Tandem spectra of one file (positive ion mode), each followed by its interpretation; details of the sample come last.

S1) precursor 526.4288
57.070 | 36 "C4H9+"
69.070 | 5 "C5H9+"
71.085 | 43 "C5H11+"
73.064 | 4 "C4H9O+"
83.085 | 4 "C6H11+"
85.101 | 31 "C6H13+"
87.044 | 4 "C4H7O2+"
89.059 | 100
99.116 | 8 "C7H15+"
113.132 | 5 "C8H17+"
117.090 | 4 "C6H13O2+"
133.085 | 70
177.111 | 24
221.136 | 5
271.261 | 5 "C17H35O2+"
315.287 | 6
327.199 | 21 "C14H31O8+"
509.402 | 27 "C27H57O8+ (NH3 lost)"
ID: Tentatively CCCCCCCCCCCCCOCCOCCOCCOCCOCCOCCOCCO or a related isomer (C27H56O8, [M+NH4]+). Likely class: Organooxygen compounds. Elutes at 10.7 min.
Ranked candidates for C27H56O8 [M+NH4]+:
  CCCCCCCCCCCCCOCCOCCOCCOCCOCCOCCOCCO (68%)
  CC(C)CCCCCCCCCCOCCOCCOCCOCCOCCOCCOCCO (4%)
  other (28%)

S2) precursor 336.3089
57.070 | 32 "C4H9+"
67.054 | 17 "C5H7+"
69.070 | 28 "C5H9+"
71.085 | 29 "C5H11+"
81.069 | 36 "C6H9+"
83.085 | 30 "C6H11+"
85.101 | 18 "C6H13+"
89.059 | 100
95.085 | 42 "C7H11+"
97.101 | 25 "C7H13+"
109.101 | 30 "C8H13+"
121.100 | 14 "C9H13+"
123.116 | 15 "C9H15+"
133.085 | 21
135.116 | 13 "C10H15+"
151.096 | 59 "C6H15O4+"
301.287 | 19
319.300 | 37
ID: Likely Triethylene Glycol Monododecyl Ether, CCCCCCCCCCCCOCCOCCOCCO or a close isomer (C18H38O4, [M+NH4]+). Elutes at 10.7 min.
Ranked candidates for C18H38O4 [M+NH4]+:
  Triethylene Glycol Monododecyl Ether, CCCCCCCCCCCCOCCOCCOCCO (76%)
  2-[2-[2-(3-methylundecoxy)ethoxy]ethoxy]ethanol, CCCCCCCCC(C)CCOCCOCCOCCO (3%)
  other (21%)

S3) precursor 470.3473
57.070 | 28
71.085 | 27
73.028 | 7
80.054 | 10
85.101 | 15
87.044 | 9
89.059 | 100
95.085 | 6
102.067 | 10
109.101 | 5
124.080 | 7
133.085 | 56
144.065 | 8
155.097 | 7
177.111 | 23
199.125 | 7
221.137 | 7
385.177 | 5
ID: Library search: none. No confident formula. Fragments with one fitting formula: 144.065 C6H10NO3+, 133.085 C6H13O3+, 109.101 C8H13+, 95.085 C7H11+, 89.059 C4H9O2+, 87.044 C4H7O2+, 85.101 C6H13+, 73.028 C3H5O2+, 71.085 C5H11+, 57.070 C4H9+. Often a marker: 133.085 (polyethylene glycol unit), 89.059 (polyethylene glycol unit); isomers are possible. Elutes at 10.7 min.

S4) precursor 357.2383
67.054 | 16 "C5H7+"
69.070 | 20 "C5H9+"
81.069 | 32 "C6H9+"
83.085 | 17 "C6H11+"
93.069 | 18 "C7H9+"
95.085 | 32 "C7H11+"
97.064 | 14 "C6H9O+"
107.085 | 18 "C8H11+"
109.101 | 25 "C8H13+"
121.101 | 24 "C9H13+"
123.116 | 16 "C9H15+"
133.101 | 19 "C10H13+"
135.116 | 17 "C10H15+"
275.199 | 17 "C18H27O2+ (C3H7NaO lost)"
307.262 | 19
325.217 | 18
339.345 | 16
357.240 | 100 "C21H34NaO3+ (precursor)"
ID: Likely formula C21H34O3 ([M+Na]+, ion C21H34NaO3+). Elutes at 10.7 min.

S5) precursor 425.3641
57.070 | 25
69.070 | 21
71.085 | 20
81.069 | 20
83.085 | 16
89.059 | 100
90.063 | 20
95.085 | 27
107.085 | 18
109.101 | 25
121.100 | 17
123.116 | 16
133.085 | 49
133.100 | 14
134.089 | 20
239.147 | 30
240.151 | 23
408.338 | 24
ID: Likely Laureth-5, CCCCCCCCCCCCOCCOCCOCCOCCOCCO or a close isomer (C22H46O6, [M+NH4]+). Likely class: Organooxygen compounds. What was isolated is the M+1 isotope of that ion. Elutes at 10.7 min.

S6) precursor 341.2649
57.070 | 5 "C4H9+"
69.070 | 11 "C5H9+"
81.069 | 10 "C6H9+"
83.085 | 8 "C6H11+"
95.085 | 12 "C7H11+"
97.101 | 5 "C7H13+"
107.085 | 7 "C8H11+"
109.101 | 10 "C8H13+"
121.101 | 8 "C9H13+"
123.116 | 6 "C9H15+"
133.100 | 6 "C10H13+"
135.116 | 7 "C10H15+"
161.131 | 5 "C12H17+"
263.236 | 6 "C18H31O+ (H7NaO3 lost)"
277.215 | 6
291.230 | 25
309.237 | 8
341.265 | 100 "C18H38NaO4+ (precursor)"
ID: Likely formula C18H38O4 ([M+Na]+, ion C18H38NaO4+). This ion alone may not settle the call. Elutes at 10.7 min.

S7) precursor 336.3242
55.054 | 29 "C4H7+"
57.070 | 45 "C4H9+"
67.054 | 45 "C5H7+"
69.070 | 70 "C5H9+"
71.085 | 30 "C5H11+"
81.069 | 90 "C6H9+"
83.085 | 67 "C6H11+"
89.059 | 68
95.085 | 100 "C7H11+"
97.101 | 61 "C7H13+"
109.101 | 73 "C8H13+"
121.100 | 35 "C9H13+"
123.116 | 44 "C9H15+"
135.116 | 28 "C10H15+"
151.096 | 48
301.287 | 54 "C22H37+ (H2O + NH3 lost)"
319.299 | 92 "C22H39O+ (NH3 lost)"
336.324 | 56 "C22H42NO+ (precursor)"
ID: Tentatively the lipid FA 22:2 amide (C22H41NO, [M+H]+). Elutes at 10.7 min.

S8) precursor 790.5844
57.070 | 18 "C4H9+"
71.085 | 20 "C5H11+"
73.064 | 7 "C4H9O+"
85.101 | 15 "C6H13+"
87.044 | 13 "C4H7O2+"
89.059 | 100 "C4H9O2+"
117.090 | 7 "C6H13O2+"
131.070 | 4 "C6H11O3+"
133.085 | 59 "C6H13O3+"
177.111 | 21 "C8H17O4+"
221.137 | 5 "C10H21O5+"
591.355 | 4 "C26H55O14+"
790.581 | 5 "C39H84NO14+ (precursor)"
ID: Likely formula C39H80O14 ([M+NH4]+, ion C39H84NO14+). Likely class: Organooxygen compounds. Elutes at 10.8 min.
Ranked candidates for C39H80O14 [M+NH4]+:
  CCCCCCCCCCCCCOCCOCCOCCOCCOCCOCCOCCOCCOCCOCCOCCOCCOCCO (26%)
  CC(C)CCCCCCCCCCOCCOCCOCCOCCOCCOCCOCCOCCOCCOCCOCCOCCOCCO (5%)
  other (69%)

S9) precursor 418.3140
69.070 | 22 "C5H9+"
81.069 | 29 "C6H9+"
83.085 | 20 "C6H11+"
95.085 | 29 "C7H11+"
97.101 | 20 "C7H13+"
107.085 | 20 "C8H11+"
109.101 | 25 "C8H13+"
121.101 | 33 "C9H13+"
125.095 | 21 "C8H13O+"
135.116 | 32 "C10H15+"
277.215 | 100
287.199 | 44 "C19H27O2+"
291.230 | 23 "C19H31O2+"
305.210 | 75 "C19H29O3+"
309.241 | 49 "C19H33O3+"
319.225 | 34 "C20H31O3+ (C2H13NO3 lost)"
337.235 | 49 "C20H33O4+ (C2H11NO2 lost)"
387.272 | 84 "C21H39O6+ (CH5N lost)"
ID: Likely formula C22H40O6 ([M+NH4]+, ion C22H44NO6+). A better scan would help confirm this. Elutes at 10.8 min.

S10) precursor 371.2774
69.070 | 22 "C5H9+"
73.046 | 86
81.069 | 36 "C6H9+"
83.085 | 19 "C6H11+"
91.057 | 84
95.085 | 44 "C7H11+"
109.101 | 41 "C8H13+"
111.043 | 20 "C6H7O2+"
121.101 | 25 "C9H13+"
123.116 | 26 "C9H15+"
251.236 | 21 "C17H31O+"
271.204 | 17 "C19H27O+"
279.230 | 30 "C18H31O2+ (C3H8O3 lost)"
285.008 | 100
289.215 | 61 "C19H29O2+ (C2H10O3 lost)"
307.225 | 52 "C19H31O3+ (C2H8O2 lost)"
325.236 | 52 "C19H33O4+ (C2H6O lost)"
355.068 | 59
ID: Likely formula C21H38O5 ([M+H]+, ion C21H39O5+). A better scan would help confirm this. Elutes at 10.8 min.

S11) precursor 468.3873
57.070 | 9 "C4H9+"
69.070 | 4 "C5H9+"
71.085 | 11 "C5H11+"
81.069 | 5 "C6H9+"
85.101 | 8 "C6H13+"
89.059 | 100
95.085 | 5 "C7H11+"
109.101 | 5 "C8H13+"
121.100 | 5 "C9H13+"
133.085 | 56
177.111 | 17
283.174 | 45 "C12H27O7+"
451.362 | 8 "C24H51O7+ (NH3 lost)"
ID: Likely formula C24H50O7 ([M+NH4]+, ion C24H54NO7+). Likely class: Organooxygen compounds. Elutes at 10.8 min.
Ranked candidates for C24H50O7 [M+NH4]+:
  Hexaethylene glycol monododecyl ether, CCCCCCCCCCCCOCCOCCOCCOCCOCCOCCO (38%)
  CCCCCCCCCCC(C)OCCOCCOCCOCCOCCOCCO (in silico) (5%)
  other (57%)

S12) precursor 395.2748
57.070 | 3 "C4H9+"
69.070 | 2 "C5H9+"
71.085 | 2 "C5H11+"
81.069 | 3 "C6H9+"
85.101 | 2 "C6H13+"
89.059 | 20
90.062 | 4
95.085 | 3 "C7H11+"
97.101 | 2 "C7H13+"
109.101 | 3 "C8H13+"
123.116 | 2 "C9H15+"
133.085 | 8
134.089 | 3
195.122 | 17 "C8H19O5+"
196.125 | 11
321.239 | 2 "C18H34NaO3+ (C3H6O2 lost)"
378.327 | 2
395.275 | 100 "C21H40NaO5+ (precursor)"
ID: Tentatively the lipid MG 18:1;O (C21H40O5, [M+Na]+). Elutes at 10.8 min.

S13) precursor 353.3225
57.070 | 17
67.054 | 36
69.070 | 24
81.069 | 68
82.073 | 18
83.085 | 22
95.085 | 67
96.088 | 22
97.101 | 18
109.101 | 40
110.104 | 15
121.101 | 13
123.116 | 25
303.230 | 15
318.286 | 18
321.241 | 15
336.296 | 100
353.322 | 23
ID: Ion formula probably C22H42NO2+. What was isolated is the M+1 isotope of that ion. Elutes at 10.9 min.

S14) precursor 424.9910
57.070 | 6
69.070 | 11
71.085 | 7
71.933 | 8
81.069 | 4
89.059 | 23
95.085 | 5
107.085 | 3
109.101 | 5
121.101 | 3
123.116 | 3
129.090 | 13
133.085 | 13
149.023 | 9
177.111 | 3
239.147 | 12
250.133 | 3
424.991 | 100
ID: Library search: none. No confident formula. Fragments with one fitting formula: 133.085 C6H13O3+, 129.090 C7H13O2+, 123.116 C9H15+, 121.101 C9H13+, 109.101 C8H13+, 107.085 C8H11+, 95.085 C7H11+, 89.059 C4H9O2+, 81.069 C6H9+, 71.085 C5H11+, 69.070 C5H9+, 57.070 C4H9+. Often a marker: 133.085 (polyethylene glycol unit), 89.059 (polyethylene glycol unit); isomers are possible. Elutes at 10.9 min.

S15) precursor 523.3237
81.069 | 8 "C6H9+"
83.049 | 12 "C5H7O+"
109.101 | 16 "C8H13+"
127.075 | 12 "C7H11O2+"
149.095 | 9 "C10H13O+"
155.069 | 15 "C8H11O3+"
245.152 | 10 "C16H21O2+"
299.199 | 15 "C20H27O2+"
327.194 | 10
365.210 | 11
371.219 | 8
383.219 | 11
419.257 | 8 "C28H35O3+"
423.251 | 7 "C27H35O4+"
427.282 | 16 "C27H39O4+ (C2H8O4 lost)"
437.266 | 44 "C28H37O4+ (CH10O4 lost)"
455.277 | 100 "C28H39O5+ (CH8O3 lost)"
473.287 | 32 "C28H41O6+ (CH6O2 lost)"
ID: Likely formula C29H46O8 ([M+H]+, ion C29H47O8+). Elutes at 10.9 min.

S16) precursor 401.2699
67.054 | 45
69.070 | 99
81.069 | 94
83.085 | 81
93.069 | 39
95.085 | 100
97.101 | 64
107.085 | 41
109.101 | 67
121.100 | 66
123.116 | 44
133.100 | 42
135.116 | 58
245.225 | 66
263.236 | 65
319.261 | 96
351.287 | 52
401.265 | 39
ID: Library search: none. Ranked ion formulas (unconfirmed): C22H41O4S+ (100% of fragment height). Under C22H41O4S+: fragment formulas: 351.287 C22H39O3+, 319.261 C21H35O2+, 263.236 C18H31O+, 245.225 C18H29+, 135.116 C10H15+, 133.100 C10H13+, 123.116 C9H15+, 121.100 C9H13+, 109.101 C8H13+, 107.085 C8H11+, 97.101 C7H13+, 95.085 C7H11+, 93.069 C7H9+, 83.085 C6H11+, 81.069 C6H9+, 69.070 C5H9+, 67.054 C5H7+. Elutes at 10.9 min.

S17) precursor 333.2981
57.070 | 13 "C4H9+"
71.085 | 14 "C5H11+"
85.101 | 8 "C6H13+"
89.059 | 100
107.070 | 5 "C4H11O3+"
133.085 | 12
151.096 | 56 "C6H15O4+"
ID: Tentatively 2-[2-(2-tridecoxyethoxy)ethoxy]ethanol, CCCCCCCCCCCCCOCCOCCOCCO or a related isomer (C19H40O4, [M+H]+). Likely class: Organooxygen compounds. Elutes at 10.9 min.
Ranked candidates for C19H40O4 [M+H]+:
  2-[2-(2-tridecoxyethoxy)ethoxy]ethanol, CCCCCCCCCCCCCOCCOCCOCCO (63%)
  2-[2-[2-(11-methyldodecoxy)ethoxy]ethoxy]ethanol, CC(C)CCCCCCCCCCOCCOCCOCCO (4%)
  other (33%)

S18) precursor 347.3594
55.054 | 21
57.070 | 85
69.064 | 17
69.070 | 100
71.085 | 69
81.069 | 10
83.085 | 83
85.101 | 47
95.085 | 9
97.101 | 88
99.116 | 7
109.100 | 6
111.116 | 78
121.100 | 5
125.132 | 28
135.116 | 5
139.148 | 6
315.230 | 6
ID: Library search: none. No confident formula. Fragments with one fitting formula: 139.148 C10H19+, 125.132 C9H17+, 111.116 C8H15+, 109.100 C8H13+, 99.116 C7H15+, 97.101 C7H13+, 95.085 C7H11+, 85.101 C6H13+, 83.085 C6H11+, 81.069 C6H9+, 71.085 C5H11+, 69.070 C5H9+, 57.070 C4H9+, 55.054 C4H7+. Elutes at 10.9 min.

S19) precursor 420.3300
57.070 | 6 "C4H9+"
71.085 | 5 "C5H11+"
83.085 | 4 "C6H11+"
97.101 | 8 "C7H13+"
107.085 | 5 "C8H11+"
109.101 | 6 "C8H13+"
125.095 | 12 "C8H13O+"
171.137 | 41 "C10H19O2+"
203.126 | 7 "C10H19O4+"
215.126 | 10 "C11H19O4+"
229.142 | 100 "C12H21O4+"
259.153 | 35
ID: Tentatively Bis(2-butoxyethyl) decanedioate, CCCCOCCOC(=O)CCCCCCCCC(=O)OCCOCCCC or a related isomer (C22H42O6, [M+NH4]+). Likely class: Fatty Acyls. Elutes at 10.9 min.

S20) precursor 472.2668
81.069 | 9 "C6H9+"
95.085 | 16 "C7H11+"
109.101 | 15 "C8H13+"
119.085 | 9 "C9H11+"
121.100 | 9 "C9H13+"
135.010 | 9
135.116 | 9 "C10H15+"
144.065 | 30 "C6H10NO3+"
176.037 | 31
191.178 | 11 "C14H23+"
192.064 | 10 "C10H10NO3+"
222.038 | 27 "C10H8NO5+"
236.054 | 80 "C11H10NO5+"
373.272 | 18 "C24H37O3+ (C3HNO3 lost)"
380.219 | 10 "C24H30NO3+ (C3H8O3 lost)"
391.283 | 12
405.297 | 15
440.241 | 100 "C26H34NO5+ (CH4O lost)"
ID: Likely formula C27H37NO6 ([M+H]+, ion C27H38NO6+). A better scan would help confirm this. Elutes at 10.9 min.

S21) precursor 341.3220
55.054 | 28 "C4H7+"
57.070 | 80 "C4H9+"
63.026 | 15 "C2H7S+"
67.054 | 8 "C5H7+"
69.070 | 100 "C5H9+"
71.085 | 74 "C5H11+"
81.069 | 21 "C6H9+"
83.085 | 92 "C6H11+"
85.101 | 43 "C6H13+"
95.085 | 20 "C7H11+"
97.101 | 89 "C7H13+"
109.101 | 10 "C8H13+"
111.116 | 87 "C8H15+"
119.085 | 8
121.101 | 9
125.132 | 26 "C9H17+"
131.087 | 7 "C7H15S+"
137.096 | 10
ID: Ion formula probably C22H45S+. Elutes at 11.0 min.
Ranked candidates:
  1-ethylsulfanyl-3,7,11,15-tetramethylhexadec-2-ene, CCSCC=C(C)CCCC(C)CCCC(C)CCCC(C)C as [M+H]+ (11%)
  CC(=CC[S+](C)C)CCCC(C)CCCC(C)CCCC(C)C as [M]+ (7%)
  other (82%)

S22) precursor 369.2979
57.070 | 9 "C4H9+"
69.070 | 15 "C5H9+"
81.069 | 19 "C6H9+"
83.085 | 15 "C6H11+"
93.069 | 10 "C7H9+"
95.085 | 23 "C7H11+"
97.101 | 11 "C7H13+"
107.085 | 13 "C8H11+"
109.101 | 20 "C8H13+"
121.101 | 17 "C9H13+"
123.116 | 12 "C9H15+"
135.116 | 16 "C10H15+"
149.132 | 15 "C11H17+"
291.267 | 12 "C20H35O+ (C2H6O3 lost)"
301.251 | 11 "C21H33O+ (CH8O3 lost)"
319.261 | 100 "C21H35O2+ (CH6O2 lost)"
337.271 | 11 "C21H37O3+ (CH4O lost)"
351.287 | 11 "C22H39O3+ (H2O lost)"
ID: Likely formula C22H40O4 ([M+H]+, ion C22H41O4+). Likely class: Fatty Acyls. Elutes at 11.0 min.

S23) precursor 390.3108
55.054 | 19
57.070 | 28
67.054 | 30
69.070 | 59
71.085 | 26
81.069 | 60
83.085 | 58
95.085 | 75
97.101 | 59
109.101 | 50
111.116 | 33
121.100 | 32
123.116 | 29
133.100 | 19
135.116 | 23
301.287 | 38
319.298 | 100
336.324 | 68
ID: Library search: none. No confident formula. Fragments with one fitting formula: 135.116 C10H15+, 133.100 C10H13+, 123.116 C9H15+, 121.100 C9H13+, 111.116 C8H15+, 109.101 C8H13+, 97.101 C7H13+, 95.085 C7H11+, 83.085 C6H11+, 81.069 C6H9+, 71.085 C5H11+, 69.070 C5H9+, 67.054 C5H7+, 57.070 C4H9+, 55.054 C4H7+. Elutes at 11.0 min.

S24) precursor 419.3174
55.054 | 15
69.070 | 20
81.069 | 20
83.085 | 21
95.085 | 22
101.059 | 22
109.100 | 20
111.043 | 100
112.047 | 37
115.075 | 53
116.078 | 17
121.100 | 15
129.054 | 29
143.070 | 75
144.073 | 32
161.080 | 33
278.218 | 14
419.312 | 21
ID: Likely formula C22H40O6 ([M+NH4]+, ion C22H44NO6+). What was isolated is the M+1 isotope of that ion. Elutes at 11.0 min.

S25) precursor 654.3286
57.070 | 12 "C4H9+"
83.049 | 6 "C5H7O+"
147.116 | 7 "C11H15+"
239.045 | 5 "C11H12O4P+"
337.022 | 29 "C11H15O8P2+"
393.085 | 23 "C15H23O8P2+"
469.116 | 10
525.177 | 45 "C25H35O8P2+"
581.240 | 100 "C29H43O8P2+ (C4H11N lost)"
637.301 | 82 "C33H51O8P2+ (NH3 lost)"
ID: [M+NH4]+ of C33H50O8P2; best candidate, uncertain: CC(C)(C)c1ccc(OP2(=O)OCC3(CO2)COP(=O)(Oc2ccc(C(C)(C)C)cc2C(C)(C)C)OC3)c(C(C)(C)C)c1. Likely class: Organic phosphoric acids and derivatives. Elutes at 11.0 min.
Ranked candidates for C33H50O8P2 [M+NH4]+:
  CC(C)(C)c1ccc(OP2(=O)OCC3(CO2)COP(=O)(Oc2ccc(C(C)(C)C)cc2C(C)(C)C)OC3)c(C(C)(C)C)c1 (66%)
  other (34%)

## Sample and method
Source given for the study: environmental samples
Preparation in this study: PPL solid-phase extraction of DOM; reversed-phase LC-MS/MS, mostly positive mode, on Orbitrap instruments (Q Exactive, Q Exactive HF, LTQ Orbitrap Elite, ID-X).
Extract: PPL solid-phase extraction
Method: laboratory 30
Material: algae extract 5% in marine DOM
Project: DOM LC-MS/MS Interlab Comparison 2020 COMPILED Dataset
